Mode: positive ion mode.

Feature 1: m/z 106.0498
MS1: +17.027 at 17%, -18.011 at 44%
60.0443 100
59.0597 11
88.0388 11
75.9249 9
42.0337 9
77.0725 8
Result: [M+H]+ of C3H7NO3, probably SERINE, NC(CO)C(=O)O. Class: Carboxylic acids and derivatives. Eluted at 15.0 min. Energy setting: 50.
Peaks:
  42.0337 = C2H4N+ loss of CH2O2 + H2O
  60.0443 = C2H6NO+ loss of CH2O2
  88.0388 = C3H6NO2+ loss of H2O
Chance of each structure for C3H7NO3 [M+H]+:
  SERINE, NC(CO)C(=O)O: 0.71
  not listed: 0.29

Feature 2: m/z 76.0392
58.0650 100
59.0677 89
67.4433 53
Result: Ion formula probably C2H6NO2+. Much of the strong signal is not assigned to this ion. Eluted at 15.0 min. Energy setting: 50.

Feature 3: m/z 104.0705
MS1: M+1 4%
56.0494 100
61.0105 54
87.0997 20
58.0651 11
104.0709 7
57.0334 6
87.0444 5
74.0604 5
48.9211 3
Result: Likely formula C4H9NO2 ([M+H]+, ion C4H10NO2+). Eluted at 15.0 min. Energy setting: 50.
Peaks:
  56.0494 = C3H6N+ loss of CH4O2
  57.0334 = C3H5O+ loss of CH5NO
  58.0651 = C3H8N+ loss of CH2O2
  74.0604 = C3H8NO+ loss of CH2O
  87.0444 = C4H7O2+ loss of NH3
  104.0709 = C4H10NO2+ (precursor)
Chance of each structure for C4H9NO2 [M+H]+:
  (3-aminooxetan-3-yl)methanol, NC1(CO)COC1: 0.11
  not listed: 0.89

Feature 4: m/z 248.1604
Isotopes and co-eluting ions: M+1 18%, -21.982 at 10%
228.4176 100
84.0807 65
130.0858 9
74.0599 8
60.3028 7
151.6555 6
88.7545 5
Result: Likely formula C10H21N3O4 ([M+H]+, ion C10H22N3O4+). Much of the strong signal is not assigned to this ion. Eluted at 15.0 min. Energy setting: 50.

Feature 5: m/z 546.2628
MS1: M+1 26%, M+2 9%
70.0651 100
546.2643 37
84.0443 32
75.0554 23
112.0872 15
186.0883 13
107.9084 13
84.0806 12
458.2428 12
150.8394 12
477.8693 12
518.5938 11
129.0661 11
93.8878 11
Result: Likely formula C20H35N9O9 ([M+H]+, ion C20H36N9O9+). Eluted at 15.0 min. Energy setting: 50.
Peaks:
  70.0651 = C4H8N+
  75.0554 = C2H7N2O+
  84.0443 = C4H6NO+
  84.0806 = C5H10N+
  112.0872 = C5H10N3+
  129.0661 = C5H9N2O2+
  546.2643 = C20H36N9O9+ (precursor)

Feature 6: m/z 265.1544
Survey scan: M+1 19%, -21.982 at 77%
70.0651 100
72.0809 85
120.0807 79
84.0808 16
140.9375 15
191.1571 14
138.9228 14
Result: Likely formula C14H20N2O3 ([M+H]+, ion C14H21N2O3+). Class: Carboxylic acids and derivatives. Eluted at 14.9 min. Energy setting: 50.
Peaks:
  70.0651 = C4H8N+ loss of C10H13NO3
  72.0809 = C4H10N+ loss of C10H11NO3
  84.0808 = C5H10N+ loss of C9H11NO3
  120.0807 = C8H10N+ loss of C6H11NO3
Chance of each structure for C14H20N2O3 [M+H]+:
  CC(C)C(NC(=O)CNCc1ccccc1)C(=O)O: 0.13
  Valylphenylalanine, CC(C)C(N)C(=O)NC(Cc1ccccc1)C(=O)O: 0.05
  Phenylalanylvaline, CC(C)C(NC(=O)C(N)Cc1ccccc1)C(=O)O: 0.04
  not listed: 0.78

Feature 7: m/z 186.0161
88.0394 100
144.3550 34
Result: [M+H]+ of C3H8NO6P, probably O-phosphoserine, NC(COP(=O)(O)O)C(=O)O. This scan alone may not settle the call. Eluted at 14.9 min. Energy setting: 50.
Peaks:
  88.0394 = C3H6NO2+ loss of H3PO4
Chance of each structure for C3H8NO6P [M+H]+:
  O-phosphoserine, NC(COP(=O)(O)O)C(=O)O: 0.83
  not listed: 0.17

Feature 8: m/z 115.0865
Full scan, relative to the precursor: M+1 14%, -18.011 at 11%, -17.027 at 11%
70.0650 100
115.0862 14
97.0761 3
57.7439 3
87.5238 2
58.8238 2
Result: Composition C5H11N2O+; not identified further. Eluted at 15.0 min. Energy setting: 50.
Peaks:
  70.0650 = C4H8N+ loss of CH3NO
  115.0862 = C5H11N2O+ (precursor)
Chance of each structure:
  3-aminopiperidin-2-one, NC1CCCNC1=O as [M+H]+: 0.27
  Ornithine, NCCCC(N)C(=O)O as [M+H-H2O]+: 0.27
  prolinamide, NC(=O)C1CCCN1 as [M+H]+: 0.07
  not listed: 0.39

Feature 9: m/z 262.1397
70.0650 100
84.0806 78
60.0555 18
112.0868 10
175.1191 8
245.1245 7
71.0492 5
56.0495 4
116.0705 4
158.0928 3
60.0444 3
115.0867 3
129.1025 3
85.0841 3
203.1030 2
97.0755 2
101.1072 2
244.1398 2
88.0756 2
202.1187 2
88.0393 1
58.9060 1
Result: [M+H]+ of C10H19N3O5; a weak lead is Alpha-Aspartyl-lysine, NCCCCC(NC(=O)C(N)CC(=O)O)C(=O)O or something close to it. Class: Carboxylic acids and derivatives. The spectrum may be mixed. Eluted at 14.9 min. Energy setting: 50.
Peaks:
  56.0495 = C3H6N+
  70.0650 = C4H8N+ loss of C6H12N2O5
  71.0492 = C4H7O+ loss of C6H13N3O4
  84.0806 = C5H10N+ loss of C5H10N2O5
  112.0868 = C5H10N3+ loss of C5H10O5

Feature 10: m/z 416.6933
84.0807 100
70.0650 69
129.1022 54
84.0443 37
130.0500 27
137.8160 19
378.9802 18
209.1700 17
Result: By mass alone: 130.0500 C5H8NO3+, 129.1022 C6H13N2O+, 84.0807 C5H10N+, 84.0443 C4H6NO+, 70.0650 C4H8N+. Often a marker: 84.0807 (lysine or pipecolate immonium), 84.0443 (glutamate or glutamine fragment), 70.0650 (proline immonium); isomers are possible. The spectrum may be mixed. Eluted at 15.0 min. Energy setting: 50.

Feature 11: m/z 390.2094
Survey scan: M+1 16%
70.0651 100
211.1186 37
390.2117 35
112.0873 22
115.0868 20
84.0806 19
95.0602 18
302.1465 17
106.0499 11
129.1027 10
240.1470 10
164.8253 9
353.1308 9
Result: Likely formula C14H27N7O6 ([M+H]+, ion C14H28N7O6+). Eluted at 15.0 min. Energy setting: 50.
Peaks:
  70.0651 = C4H8N+
  84.0806 = C5H10N+
  95.0602 = C5H7N2+
  106.0499 = C3H8NO3+
  112.0873 = C5H10N3+
  115.0868 = C5H11N2O+
  129.1027 = C6H13N2O+
  211.1186 = C9H15N4O2+ loss of C5H13N3O4
  302.1465 = C11H20N5O5+ loss of C3H8N2O
  390.2117 = C14H28N7O6+ (precursor)

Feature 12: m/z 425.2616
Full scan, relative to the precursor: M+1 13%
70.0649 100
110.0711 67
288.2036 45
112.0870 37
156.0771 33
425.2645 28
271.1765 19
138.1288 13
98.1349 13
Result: [M+H]+ of C18H32N8O4; a weak lead is CCC(C)C(NC(=O)C(N)CCCN=C(N)N)C(=O)NC(Cc1cnc[nH]1)C(=O)O or something close to it. Class: Polypeptides. Eluted at 15.0 min. Energy setting: 50.
Peaks:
  70.0649 = C4H8N+
  110.0711 = C5H8N3+
  112.0870 = C5H10N3+
  156.0771 = C6H10N3O2+
  271.1765 = C12H23N4O3+ loss of C6H10N4O
  288.2036 = C12H26N5O3+ loss of C6H7N3O
  425.2645 = C18H33N8O4+ (precursor)

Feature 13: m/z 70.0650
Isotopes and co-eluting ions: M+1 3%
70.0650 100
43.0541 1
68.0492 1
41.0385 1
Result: Composition C4H8N+; not identified further. Possibly formed in the source. Eluted at 15.0 min. Energy setting: 50.
Peaks:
  41.0385 = C3H5+ loss of CH3N
  43.0541 = C3H7+ loss of HCN
  70.0650 = C4H8N+ (precursor)

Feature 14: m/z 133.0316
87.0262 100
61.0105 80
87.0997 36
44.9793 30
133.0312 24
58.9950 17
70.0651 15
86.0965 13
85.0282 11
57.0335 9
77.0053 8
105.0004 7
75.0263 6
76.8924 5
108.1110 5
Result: Precursor loses CH2O2 to 87.0262. By mass alone: 85.0282 C4H5O2+, 57.0335 C3H5O+. The spectrum may be mixed. Eluted at 14.9 min. Energy setting: 50.

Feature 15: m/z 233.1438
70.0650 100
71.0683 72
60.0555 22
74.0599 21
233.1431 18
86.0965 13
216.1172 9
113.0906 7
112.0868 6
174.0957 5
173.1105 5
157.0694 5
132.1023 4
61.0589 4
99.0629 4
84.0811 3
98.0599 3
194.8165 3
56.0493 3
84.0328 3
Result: [M+H]+ of C8H17N5O3; a weak lead is Arginylglycine, N=C(N)NCCCC(N)C(=O)NCC(=O)O or something close to it. What was isolated is the M+1 isotope of that ion. Eluted at 15.0 min. Energy setting: 50.

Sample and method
Source: Escherichia coli
MS platform: Thermo Orbitrap Exploris 240
Material: culture supernatant
Dose: 4x MIC
Time: 4 h
Strain: clinical isolate
Dataset: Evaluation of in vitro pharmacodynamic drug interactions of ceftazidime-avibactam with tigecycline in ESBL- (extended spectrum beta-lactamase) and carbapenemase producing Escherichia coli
